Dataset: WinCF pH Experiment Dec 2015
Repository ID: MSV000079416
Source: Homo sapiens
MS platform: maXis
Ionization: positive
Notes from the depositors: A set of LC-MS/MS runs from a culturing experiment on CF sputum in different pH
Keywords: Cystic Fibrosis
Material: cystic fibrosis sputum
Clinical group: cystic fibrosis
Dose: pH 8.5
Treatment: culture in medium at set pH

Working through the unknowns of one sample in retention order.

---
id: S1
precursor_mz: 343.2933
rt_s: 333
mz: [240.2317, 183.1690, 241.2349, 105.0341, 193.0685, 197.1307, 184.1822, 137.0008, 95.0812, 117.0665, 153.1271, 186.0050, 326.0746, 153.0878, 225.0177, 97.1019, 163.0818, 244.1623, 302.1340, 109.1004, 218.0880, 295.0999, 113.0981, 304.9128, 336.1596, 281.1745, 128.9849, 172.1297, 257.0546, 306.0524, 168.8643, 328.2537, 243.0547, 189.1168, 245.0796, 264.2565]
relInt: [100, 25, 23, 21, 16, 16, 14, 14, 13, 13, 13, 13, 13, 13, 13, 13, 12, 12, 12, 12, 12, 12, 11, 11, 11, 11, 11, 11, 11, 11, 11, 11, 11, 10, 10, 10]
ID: Best ion formula, uncertain: C19H39N2O3+. Much of the strong signal is not assigned to this ion.

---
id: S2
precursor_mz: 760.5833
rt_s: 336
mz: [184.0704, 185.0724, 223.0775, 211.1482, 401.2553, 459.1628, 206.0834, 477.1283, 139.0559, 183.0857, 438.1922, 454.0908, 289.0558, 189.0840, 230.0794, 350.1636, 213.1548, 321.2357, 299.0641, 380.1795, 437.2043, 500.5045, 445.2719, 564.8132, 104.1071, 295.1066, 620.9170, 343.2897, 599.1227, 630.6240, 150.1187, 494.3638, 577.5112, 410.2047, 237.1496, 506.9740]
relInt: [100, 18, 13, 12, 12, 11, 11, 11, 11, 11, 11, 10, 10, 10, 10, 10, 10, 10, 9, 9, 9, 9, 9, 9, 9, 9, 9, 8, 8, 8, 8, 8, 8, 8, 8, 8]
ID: Best ion formula, uncertain: C42H83NO8P+.

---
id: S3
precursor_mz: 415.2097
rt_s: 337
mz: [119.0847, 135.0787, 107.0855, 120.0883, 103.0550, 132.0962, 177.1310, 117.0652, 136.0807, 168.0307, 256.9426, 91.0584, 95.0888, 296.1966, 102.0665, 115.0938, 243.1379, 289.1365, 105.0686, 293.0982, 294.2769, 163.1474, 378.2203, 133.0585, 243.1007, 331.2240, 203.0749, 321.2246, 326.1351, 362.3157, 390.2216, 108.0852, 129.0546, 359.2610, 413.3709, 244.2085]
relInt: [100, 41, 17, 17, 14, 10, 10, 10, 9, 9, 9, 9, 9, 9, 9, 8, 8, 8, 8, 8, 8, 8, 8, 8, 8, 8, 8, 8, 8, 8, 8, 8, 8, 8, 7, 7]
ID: Likely formula C24H30O6 ([M+H]+, ion C24H31O6+).
Candidates, with the chance of each: Dimethyldibenzylidene sorbitol, Cc1ccc(C2OC3COC(c4ccc(C)c(C)c4)OC3C(C(O)CO)O2)cc1C as [M+H]+: 8%; COCC(Cc1ccc(OC)c(OC)c1)C(COC)Cc1cc(OC)c2c(c1)OCO2 as [M+H-H2O]+: 6%; none of these: 86%
Peak formulas, by exact mass: 331.2240 C21H31O3+ (loss of C3O3); 243.1379 C16H19O2+ (loss of C8H12O4); 243.1007 C15H15O3+ (loss of C9H16O3); 163.1474 C12H19+; 129.0546 C6H9O3+; 119.0847 C9H11+; 107.0855 C8H11+; 105.0686 C8H9+; 103.0550 C8H7+

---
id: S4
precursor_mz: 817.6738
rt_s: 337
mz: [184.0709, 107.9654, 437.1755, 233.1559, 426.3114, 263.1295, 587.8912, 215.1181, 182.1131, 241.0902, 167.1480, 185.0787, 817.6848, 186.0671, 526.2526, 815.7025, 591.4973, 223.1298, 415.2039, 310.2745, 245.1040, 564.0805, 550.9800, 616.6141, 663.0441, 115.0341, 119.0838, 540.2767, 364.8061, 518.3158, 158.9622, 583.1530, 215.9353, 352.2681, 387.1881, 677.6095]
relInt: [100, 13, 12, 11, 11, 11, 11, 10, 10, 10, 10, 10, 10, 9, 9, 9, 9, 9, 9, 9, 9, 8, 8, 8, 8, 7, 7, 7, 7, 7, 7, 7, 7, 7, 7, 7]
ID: Best ion formula, uncertain: C46H94N2O7P+. This scan alone may not settle the call.

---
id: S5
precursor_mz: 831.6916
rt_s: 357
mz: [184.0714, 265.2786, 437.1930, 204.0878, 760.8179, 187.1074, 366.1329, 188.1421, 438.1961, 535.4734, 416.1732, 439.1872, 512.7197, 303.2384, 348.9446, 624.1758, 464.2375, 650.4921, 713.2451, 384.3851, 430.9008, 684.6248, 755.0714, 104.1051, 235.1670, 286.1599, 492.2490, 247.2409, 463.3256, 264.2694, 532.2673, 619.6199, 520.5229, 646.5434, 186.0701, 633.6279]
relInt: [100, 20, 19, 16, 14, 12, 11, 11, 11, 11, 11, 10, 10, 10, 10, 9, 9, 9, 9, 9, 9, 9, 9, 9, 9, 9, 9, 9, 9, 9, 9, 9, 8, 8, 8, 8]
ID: A weak lead: SM 42:0;O4, C47H97N2O8P, [M+H-H2O]+.
Peak formulas, by exact mass: 684.6248 C45H82NO3+ (loss of C2H14NO4P); 535.4734 C34H63O4+; 463.3256 C23H48N2O5P+; 264.2694 C18H34N+; 247.2409 C18H31+; 235.1670 C15H23O2+; 204.0878 C11H12N2O2+•; 188.1421 C13H18N+; 187.1074 C8H15N2O3+; 184.0714 C5H15NO4P+

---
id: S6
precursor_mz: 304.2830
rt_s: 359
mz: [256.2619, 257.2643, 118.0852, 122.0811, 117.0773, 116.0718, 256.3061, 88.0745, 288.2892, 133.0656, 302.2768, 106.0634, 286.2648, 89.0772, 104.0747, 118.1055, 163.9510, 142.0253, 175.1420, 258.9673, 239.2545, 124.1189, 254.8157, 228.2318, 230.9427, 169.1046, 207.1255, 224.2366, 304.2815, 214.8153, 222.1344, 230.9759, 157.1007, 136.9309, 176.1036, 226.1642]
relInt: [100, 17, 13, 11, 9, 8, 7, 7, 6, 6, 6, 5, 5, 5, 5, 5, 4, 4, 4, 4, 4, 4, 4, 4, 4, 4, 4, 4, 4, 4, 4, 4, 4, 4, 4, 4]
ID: Best ion formula, uncertain: C17H38NO3+.
Peak formulas, by exact mass: 256.2619 C16H34NO+ (loss of CH4O2); 122.0811 C4H12NO3+ (loss of C13H26); 118.0852 C5H12NO2+ (loss of C12H26O); 88.0745 C4H10NO+

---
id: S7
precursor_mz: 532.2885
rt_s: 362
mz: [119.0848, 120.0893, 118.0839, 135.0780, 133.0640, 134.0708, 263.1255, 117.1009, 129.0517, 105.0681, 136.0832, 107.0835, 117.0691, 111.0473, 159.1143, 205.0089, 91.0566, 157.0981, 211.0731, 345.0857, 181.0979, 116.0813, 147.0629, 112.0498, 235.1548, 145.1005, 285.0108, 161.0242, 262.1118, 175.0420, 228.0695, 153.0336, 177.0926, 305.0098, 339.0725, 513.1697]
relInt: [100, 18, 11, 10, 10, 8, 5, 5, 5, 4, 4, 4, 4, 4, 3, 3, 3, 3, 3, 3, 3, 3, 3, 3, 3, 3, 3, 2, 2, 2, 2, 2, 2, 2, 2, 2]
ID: Fragments with one fitting formula: 119.0848 C9H11+, 117.1009 C5H13N2O+.

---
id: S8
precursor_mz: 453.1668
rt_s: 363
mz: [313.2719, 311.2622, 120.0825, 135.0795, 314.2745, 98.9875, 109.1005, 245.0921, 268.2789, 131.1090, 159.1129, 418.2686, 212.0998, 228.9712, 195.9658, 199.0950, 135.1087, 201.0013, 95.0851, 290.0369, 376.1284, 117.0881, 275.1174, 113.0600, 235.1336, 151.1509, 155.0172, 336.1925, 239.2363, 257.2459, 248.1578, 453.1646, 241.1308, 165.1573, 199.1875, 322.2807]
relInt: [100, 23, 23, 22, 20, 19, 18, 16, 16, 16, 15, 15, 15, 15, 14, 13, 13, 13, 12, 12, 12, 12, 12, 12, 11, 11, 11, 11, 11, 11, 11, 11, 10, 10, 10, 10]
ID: Fragments with one fitting formula: 113.0600 C6H9O2+, 109.1005 C8H13+, 95.0851 C7H11+.

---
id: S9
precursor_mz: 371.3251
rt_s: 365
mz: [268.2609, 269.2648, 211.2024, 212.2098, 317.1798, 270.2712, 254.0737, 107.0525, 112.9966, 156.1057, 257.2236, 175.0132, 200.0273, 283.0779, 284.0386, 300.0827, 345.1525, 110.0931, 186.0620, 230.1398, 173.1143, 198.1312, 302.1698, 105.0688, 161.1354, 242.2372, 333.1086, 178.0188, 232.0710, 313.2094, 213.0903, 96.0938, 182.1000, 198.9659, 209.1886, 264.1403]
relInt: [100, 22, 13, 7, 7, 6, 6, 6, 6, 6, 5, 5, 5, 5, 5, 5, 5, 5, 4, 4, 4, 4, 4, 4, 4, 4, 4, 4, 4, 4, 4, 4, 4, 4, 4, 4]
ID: Best ion formula, uncertain: C21H43N2O3+.
Peak formulas, by exact mass: 268.2609 C17H34NO+ (loss of C4H9NO2); 257.2236 C19H29+ (loss of C2H14N2O3); 105.0688 C8H9+

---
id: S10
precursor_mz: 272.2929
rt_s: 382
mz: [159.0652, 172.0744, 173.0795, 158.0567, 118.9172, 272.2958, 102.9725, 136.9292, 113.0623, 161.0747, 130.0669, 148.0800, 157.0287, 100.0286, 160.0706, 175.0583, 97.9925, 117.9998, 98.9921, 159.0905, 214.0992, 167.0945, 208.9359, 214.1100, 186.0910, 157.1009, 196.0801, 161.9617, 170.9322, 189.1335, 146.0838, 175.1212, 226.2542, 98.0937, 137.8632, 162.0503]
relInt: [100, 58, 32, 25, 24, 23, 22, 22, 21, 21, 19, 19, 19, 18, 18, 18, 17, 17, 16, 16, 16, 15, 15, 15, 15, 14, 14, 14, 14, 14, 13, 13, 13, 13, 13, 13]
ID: Best ion formula, uncertain: C17H38NO+. This scan alone may not settle the call. Much of the strong signal is not assigned to this ion.

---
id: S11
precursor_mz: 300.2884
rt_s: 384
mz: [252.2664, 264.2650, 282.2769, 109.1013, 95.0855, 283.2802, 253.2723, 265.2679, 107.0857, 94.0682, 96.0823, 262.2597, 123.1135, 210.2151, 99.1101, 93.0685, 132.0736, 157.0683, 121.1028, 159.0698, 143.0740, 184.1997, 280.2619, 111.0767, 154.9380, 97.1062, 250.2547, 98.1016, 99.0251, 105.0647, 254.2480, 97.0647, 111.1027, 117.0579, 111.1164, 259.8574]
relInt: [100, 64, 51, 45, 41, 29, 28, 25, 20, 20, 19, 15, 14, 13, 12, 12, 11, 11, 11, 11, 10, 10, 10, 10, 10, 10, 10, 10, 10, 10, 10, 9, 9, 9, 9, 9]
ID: The ion is C18H38NO2+.

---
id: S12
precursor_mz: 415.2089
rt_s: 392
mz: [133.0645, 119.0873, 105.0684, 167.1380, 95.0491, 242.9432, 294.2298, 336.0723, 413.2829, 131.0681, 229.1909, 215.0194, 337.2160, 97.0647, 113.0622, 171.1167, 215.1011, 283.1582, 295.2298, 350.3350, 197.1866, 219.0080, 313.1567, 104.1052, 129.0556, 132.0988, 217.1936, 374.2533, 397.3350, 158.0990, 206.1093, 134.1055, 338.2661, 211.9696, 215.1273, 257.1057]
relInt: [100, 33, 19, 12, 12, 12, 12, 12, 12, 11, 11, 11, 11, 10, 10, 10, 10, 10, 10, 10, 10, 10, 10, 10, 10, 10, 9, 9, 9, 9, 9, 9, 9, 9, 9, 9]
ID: Likely formula C24H30O6 ([M+H]+, ion C24H31O6+). Much of the strong signal is not assigned to this ion.

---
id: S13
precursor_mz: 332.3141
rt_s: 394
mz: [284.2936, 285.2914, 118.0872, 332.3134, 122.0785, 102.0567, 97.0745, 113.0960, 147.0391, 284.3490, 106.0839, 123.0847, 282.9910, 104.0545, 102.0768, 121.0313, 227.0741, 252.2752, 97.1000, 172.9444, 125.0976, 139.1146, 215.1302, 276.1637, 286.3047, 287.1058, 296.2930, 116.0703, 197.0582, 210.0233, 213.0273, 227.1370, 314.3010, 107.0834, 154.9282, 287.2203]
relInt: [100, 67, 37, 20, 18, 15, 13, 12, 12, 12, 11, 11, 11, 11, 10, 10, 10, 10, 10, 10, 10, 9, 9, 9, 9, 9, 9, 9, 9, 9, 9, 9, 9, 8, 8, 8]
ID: The ion is C19H42NO3+. Much of the strong signal is not assigned to this ion.

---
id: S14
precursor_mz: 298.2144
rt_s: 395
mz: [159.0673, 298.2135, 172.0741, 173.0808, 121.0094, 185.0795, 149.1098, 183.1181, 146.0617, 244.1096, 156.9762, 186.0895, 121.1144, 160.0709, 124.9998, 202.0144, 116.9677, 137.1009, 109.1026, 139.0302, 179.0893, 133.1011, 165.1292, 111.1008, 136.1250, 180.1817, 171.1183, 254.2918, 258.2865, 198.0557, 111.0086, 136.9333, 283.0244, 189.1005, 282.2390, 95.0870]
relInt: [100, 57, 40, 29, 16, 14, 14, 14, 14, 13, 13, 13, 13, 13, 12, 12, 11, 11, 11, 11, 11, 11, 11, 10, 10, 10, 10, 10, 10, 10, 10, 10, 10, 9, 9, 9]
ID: Likely formula C20H27NO ([M+H]+, ion C20H28NO+).

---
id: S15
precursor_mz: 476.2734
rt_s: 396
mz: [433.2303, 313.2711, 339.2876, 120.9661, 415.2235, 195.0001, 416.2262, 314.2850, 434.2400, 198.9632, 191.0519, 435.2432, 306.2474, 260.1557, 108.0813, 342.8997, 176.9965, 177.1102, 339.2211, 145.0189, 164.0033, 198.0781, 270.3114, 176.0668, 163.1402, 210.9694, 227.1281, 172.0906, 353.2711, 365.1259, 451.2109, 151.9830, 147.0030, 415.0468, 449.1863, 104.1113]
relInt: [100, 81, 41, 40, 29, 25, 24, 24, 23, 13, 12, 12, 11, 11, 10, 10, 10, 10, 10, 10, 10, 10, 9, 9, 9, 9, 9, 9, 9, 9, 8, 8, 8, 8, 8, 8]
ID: Probably LPE 16:0, C21H44NO7P, as [M+Na]+.
Peak formulas, by exact mass: 433.2303 C19H39NaO7P+ (loss of C2H5N); 339.2876 C19H40NaO3+ (loss of C2H4NO4P); 313.2711 C19H37O3+ (loss of C2H7NNaO4P); 227.1281 C12H19O4+; 177.1102 C8H17O4+; 108.0813 C7H10N+

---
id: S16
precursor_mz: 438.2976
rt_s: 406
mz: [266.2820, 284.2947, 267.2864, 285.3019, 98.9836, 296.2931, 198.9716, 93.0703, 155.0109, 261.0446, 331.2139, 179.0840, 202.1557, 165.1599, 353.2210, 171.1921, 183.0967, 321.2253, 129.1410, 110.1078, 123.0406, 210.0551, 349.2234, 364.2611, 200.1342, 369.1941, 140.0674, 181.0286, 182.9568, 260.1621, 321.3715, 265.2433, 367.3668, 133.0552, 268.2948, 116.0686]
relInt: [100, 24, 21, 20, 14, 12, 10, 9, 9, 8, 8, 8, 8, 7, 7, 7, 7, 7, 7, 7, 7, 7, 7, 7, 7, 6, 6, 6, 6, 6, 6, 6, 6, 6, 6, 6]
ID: A weak lead: LPE O-16:1, C21H44NO6P, [M+H]+. This scan alone may not settle the call.
Peak formulas, by exact mass: 364.2611 C18H39NO4P+ (loss of C3H6O2); 353.2210 C20H34O3P+ (loss of CH11NO3); 296.2931 C19H38NO+ (loss of C2H7O5P); 284.2947 C18H38NO+ (loss of C3H7O5P); 266.2820 C18H36N+ (loss of C3H9O6P); 179.0840 C14H11+; 155.0109 C3H8O5P+; 98.9836 H4O4P+; 93.0703 C7H9+
